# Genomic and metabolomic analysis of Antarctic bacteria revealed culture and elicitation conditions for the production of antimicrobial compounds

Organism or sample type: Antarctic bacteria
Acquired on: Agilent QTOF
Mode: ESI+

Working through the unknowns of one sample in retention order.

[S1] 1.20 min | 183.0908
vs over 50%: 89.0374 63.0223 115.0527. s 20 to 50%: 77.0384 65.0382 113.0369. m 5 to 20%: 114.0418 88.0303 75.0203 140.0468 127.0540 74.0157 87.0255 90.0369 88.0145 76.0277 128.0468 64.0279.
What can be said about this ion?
Tentatively Harman, Cc1nccc2c1[nH]c1ccccc12 (C12H10N2, [M+H]+).
Fragment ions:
127.0540 C10H7+
115.0527 C9H7+
113.0369 C9H5+
89.0374 C7H5+
77.0384 C6H5+
65.0382 C5H5+
63.0223 C5H3+
Candidates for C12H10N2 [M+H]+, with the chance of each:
0.53 Harman, Cc1nccc2c1[nH]c1ccccc12
0.03 Marinoquinoline A, Cc1nc2ccccc2c2cc[nH]c12
0.44 none of these

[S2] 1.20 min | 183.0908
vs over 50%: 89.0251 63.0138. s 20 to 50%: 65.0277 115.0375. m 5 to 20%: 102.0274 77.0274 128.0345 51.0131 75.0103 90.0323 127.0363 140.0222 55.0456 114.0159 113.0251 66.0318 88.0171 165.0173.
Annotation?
Composition C12H11N2+; not identified further. A better scan would help confirm this. Some main peaks are unassigned, so the spectrum may be mixed.

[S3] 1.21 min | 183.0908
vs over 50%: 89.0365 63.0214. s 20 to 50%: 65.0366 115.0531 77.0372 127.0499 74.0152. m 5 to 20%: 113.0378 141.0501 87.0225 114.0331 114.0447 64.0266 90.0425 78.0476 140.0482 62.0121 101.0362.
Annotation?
Composition C12H11N2+; not identified further. Some main peaks are unassigned, so the spectrum may be mixed.

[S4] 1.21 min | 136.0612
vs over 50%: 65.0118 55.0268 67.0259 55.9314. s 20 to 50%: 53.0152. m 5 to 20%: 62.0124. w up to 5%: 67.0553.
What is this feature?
Composition C5H6N5+; not identified further. A better scan would help confirm this. Some main peaks are unassigned, so the spectrum may be mixed.

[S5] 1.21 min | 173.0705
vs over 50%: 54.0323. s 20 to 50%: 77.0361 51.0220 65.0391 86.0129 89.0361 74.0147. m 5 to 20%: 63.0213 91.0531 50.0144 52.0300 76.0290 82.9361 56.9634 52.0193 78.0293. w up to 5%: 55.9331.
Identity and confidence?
Ion C10H9N2O+, likely [M+H]+ of C10H8N2O; structure open.
Fragment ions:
91.0531 C7H7+
65.0391 C5H5+
63.0213 C5H3+
54.0323 C3H4N+
52.0193 C3H2N+
51.0220 C4H3+

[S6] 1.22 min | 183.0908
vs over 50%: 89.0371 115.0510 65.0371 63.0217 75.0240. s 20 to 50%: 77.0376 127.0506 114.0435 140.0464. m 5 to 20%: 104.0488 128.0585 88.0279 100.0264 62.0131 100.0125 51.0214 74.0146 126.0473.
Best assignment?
Tentatively Harman, Cc1nccc2c1[nH]c1ccccc12 (C12H10N2, [M+H]+).
Fragment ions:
104.0488 C7H6N+
89.0371 C7H5+
77.0376 C6H5+
65.0371 C5H5+
63.0217 C5H3+
51.0214 C4H3+
Candidates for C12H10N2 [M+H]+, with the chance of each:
0.53 Harman, Cc1nccc2c1[nH]c1ccccc12
0.03 Marinoquinoline A, Cc1nc2ccccc2c2cc[nH]c12
0.44 none of these

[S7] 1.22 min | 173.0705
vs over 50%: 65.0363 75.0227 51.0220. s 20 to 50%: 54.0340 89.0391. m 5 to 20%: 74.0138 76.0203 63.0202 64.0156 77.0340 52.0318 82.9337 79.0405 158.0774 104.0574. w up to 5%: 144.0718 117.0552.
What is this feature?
Ion C10H9N2O+, likely [M+H]+ of C10H8N2O; structure open.
Fragment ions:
89.0391 C7H5+
54.0340 C3H4N+
51.0220 C4H3+

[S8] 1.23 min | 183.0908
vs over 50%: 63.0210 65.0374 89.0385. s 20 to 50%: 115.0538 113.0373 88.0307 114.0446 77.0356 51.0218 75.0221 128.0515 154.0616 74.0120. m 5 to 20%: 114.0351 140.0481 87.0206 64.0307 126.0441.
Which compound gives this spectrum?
Composition C12H11N2+; not identified further.
Fragment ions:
140.0481 C10H6N+
115.0538 C9H7+
113.0373 C9H5+
89.0385 C7H5+
65.0374 C5H5+
51.0218 C4H3+

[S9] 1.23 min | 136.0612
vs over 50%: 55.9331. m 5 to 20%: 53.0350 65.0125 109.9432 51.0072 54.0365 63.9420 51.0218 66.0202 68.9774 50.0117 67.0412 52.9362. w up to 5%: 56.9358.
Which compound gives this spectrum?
Composition C5H6N5+; not identified further. A better scan would help confirm this. Some main peaks are unassigned, so the spectrum may be mixed.

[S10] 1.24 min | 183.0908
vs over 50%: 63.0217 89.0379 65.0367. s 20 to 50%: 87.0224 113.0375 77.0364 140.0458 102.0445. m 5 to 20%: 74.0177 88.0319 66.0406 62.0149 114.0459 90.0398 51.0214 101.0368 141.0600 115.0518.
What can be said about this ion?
Tentatively Harman, Cc1nccc2c1[nH]c1ccccc12 (C12H10N2, [M+H]+).
Fragment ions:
113.0375 C9H5+
101.0368 C8H5+
89.0379 C7H5+
63.0217 C5H3+
51.0214 C4H3+
Candidates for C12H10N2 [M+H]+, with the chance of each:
0.52 Harman, Cc1nccc2c1[nH]c1ccccc12
0.03 Marinoquinoline A, Cc1nc2ccccc2c2cc[nH]c12
0.45 none of these

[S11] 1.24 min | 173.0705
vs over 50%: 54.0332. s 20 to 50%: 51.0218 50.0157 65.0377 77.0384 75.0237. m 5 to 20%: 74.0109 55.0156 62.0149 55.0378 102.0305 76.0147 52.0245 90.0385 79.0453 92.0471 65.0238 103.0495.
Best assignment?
Ion C10H9N2O+, likely [M+H]+ of C10H8N2O; structure open.
Fragment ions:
77.0384 C6H5+
65.0377 C5H5+
54.0332 C3H4N+
51.0218 C4H3+

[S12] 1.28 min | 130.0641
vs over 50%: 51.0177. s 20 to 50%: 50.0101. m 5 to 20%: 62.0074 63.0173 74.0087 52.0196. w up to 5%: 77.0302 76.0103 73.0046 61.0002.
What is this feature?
Tentative composition C9H8N+. Some main peaks are unassigned, so the spectrum may be mixed.

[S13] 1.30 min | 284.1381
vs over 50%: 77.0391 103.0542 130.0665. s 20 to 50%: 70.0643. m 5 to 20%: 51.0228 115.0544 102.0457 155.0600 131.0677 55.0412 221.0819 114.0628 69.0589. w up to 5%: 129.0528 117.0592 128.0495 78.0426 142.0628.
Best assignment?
Likely cyclo(L-Trp-L-Pro), O=C1NC(Cc2c[nH]c3ccccc23)C(=O)N2CCCC12 or a close isomer (C16H17N3O2, [M+H]+).
Fragment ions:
155.0600 C10H7N2+
128.0495 C9H6N+
115.0544 C9H7+
103.0542 C8H7+
77.0391 C6H5+
70.0643 C4H8N+
51.0228 C4H3+
Candidates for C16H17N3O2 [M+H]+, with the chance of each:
0.80 cyclo(L-Trp-L-Pro), O=C1NC(Cc2c[nH]c3ccccc23)C(=O)N2CCCC12
0.20 none of these

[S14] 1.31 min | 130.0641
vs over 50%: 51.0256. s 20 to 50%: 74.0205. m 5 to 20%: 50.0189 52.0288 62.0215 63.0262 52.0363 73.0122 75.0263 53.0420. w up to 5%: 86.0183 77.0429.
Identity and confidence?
Composition C9H8N+; not identified further. Some main peaks are unassigned, so the spectrum may be mixed.

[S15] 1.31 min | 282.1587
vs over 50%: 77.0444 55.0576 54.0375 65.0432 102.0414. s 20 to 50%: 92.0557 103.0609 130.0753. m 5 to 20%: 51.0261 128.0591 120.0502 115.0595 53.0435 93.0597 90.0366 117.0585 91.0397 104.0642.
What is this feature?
Composition C17H20N3O+; not identified further. A better scan would help confirm this. Some main peaks are unassigned, so the spectrum may be mixed.

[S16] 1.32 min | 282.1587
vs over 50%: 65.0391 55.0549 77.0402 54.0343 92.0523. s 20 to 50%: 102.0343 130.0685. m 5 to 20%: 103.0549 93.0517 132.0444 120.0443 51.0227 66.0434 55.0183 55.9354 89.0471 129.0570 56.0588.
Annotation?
Ion C17H20N3O+, likely [M+H]+ of C17H19N3O; structure open.
Fragment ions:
132.0444 C8H6NO+
120.0443 C7H6NO+
103.0549 C8H7+
102.0343 C7H4N+
65.0391 C5H5+
55.0549 C4H7+
55.0183 C3H3O+
54.0343 C3H4N+
51.0227 C4H3+

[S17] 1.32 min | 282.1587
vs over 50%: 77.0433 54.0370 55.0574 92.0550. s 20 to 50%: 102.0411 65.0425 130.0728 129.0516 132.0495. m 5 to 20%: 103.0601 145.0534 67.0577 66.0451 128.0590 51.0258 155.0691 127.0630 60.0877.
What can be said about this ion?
Composition C17H20N3O+; not identified further. A better scan would help confirm this. Some main peaks are unassigned, so the spectrum may be mixed.

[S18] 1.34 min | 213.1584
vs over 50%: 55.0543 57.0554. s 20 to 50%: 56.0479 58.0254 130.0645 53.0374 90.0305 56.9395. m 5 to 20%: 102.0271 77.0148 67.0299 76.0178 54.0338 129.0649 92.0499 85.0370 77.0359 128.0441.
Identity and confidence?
Composition C11H21N2O2+; not identified further. A better scan would help confirm this.
Fragment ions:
129.0649 C5H9N2O2+
92.0499 C6H6N+
77.0148 C4HN2+
67.0299 C3H3N2+
56.0479 C3H6N+
55.0543 C4H7+
54.0338 C3H4N+
53.0374 C4H5+

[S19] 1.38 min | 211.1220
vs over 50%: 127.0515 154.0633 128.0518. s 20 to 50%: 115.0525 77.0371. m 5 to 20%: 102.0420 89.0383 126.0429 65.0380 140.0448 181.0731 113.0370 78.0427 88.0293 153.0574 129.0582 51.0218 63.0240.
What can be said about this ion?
Ion C14H15N2+, likely [M+H]+ of C14H14N2; structure open. Some main peaks are unassigned, so the spectrum may be mixed.

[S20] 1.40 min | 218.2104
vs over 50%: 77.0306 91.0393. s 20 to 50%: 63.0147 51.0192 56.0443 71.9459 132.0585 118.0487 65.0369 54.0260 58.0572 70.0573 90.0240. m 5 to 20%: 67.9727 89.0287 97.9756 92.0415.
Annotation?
Tentative composition C12H28NO2+. A better scan would help confirm this. Some main peaks are unassigned, so the spectrum may be mixed.

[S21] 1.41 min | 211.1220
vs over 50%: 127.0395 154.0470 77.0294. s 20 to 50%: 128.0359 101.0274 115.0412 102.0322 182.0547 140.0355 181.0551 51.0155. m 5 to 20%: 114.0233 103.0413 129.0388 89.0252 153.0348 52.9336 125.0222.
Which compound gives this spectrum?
Composition C14H15N2+; not identified further. A better scan would help confirm this. Some main peaks are unassigned, so the spectrum may be mixed.

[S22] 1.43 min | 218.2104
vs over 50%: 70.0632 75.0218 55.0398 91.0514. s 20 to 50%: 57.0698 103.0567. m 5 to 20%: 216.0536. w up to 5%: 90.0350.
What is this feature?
Tentative composition C12H28NO2+. A better scan would help confirm this. Some main peaks are unassigned, so the spectrum may be mixed.

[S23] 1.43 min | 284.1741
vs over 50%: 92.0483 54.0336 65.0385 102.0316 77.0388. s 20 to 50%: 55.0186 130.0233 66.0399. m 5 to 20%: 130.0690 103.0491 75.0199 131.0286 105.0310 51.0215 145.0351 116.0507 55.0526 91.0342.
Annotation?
Tentative composition C17H22N3O+.
Fragment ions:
116.0507 C8H6N+
92.0483 C6H6N+
77.0388 C6H5+
65.0385 C5H5+
55.0526 C4H7+
55.0186 C3H3O+
54.0336 C3H4N+
51.0215 C4H3+

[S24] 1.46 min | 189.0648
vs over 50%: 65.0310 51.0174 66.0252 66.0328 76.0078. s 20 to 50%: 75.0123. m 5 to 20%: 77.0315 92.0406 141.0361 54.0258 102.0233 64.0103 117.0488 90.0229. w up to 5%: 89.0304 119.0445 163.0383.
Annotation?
Composition C10H9N2O2+; not identified further. A better scan would help confirm this. Some main peaks are unassigned, so the spectrum may be mixed.

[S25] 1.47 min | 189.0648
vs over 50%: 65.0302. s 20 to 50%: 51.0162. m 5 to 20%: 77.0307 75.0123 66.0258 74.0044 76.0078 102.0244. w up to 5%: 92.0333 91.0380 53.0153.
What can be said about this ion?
Composition C10H9N2O2+; not identified further. A better scan would help confirm this. Some main peaks are unassigned, so the spectrum may be mixed.
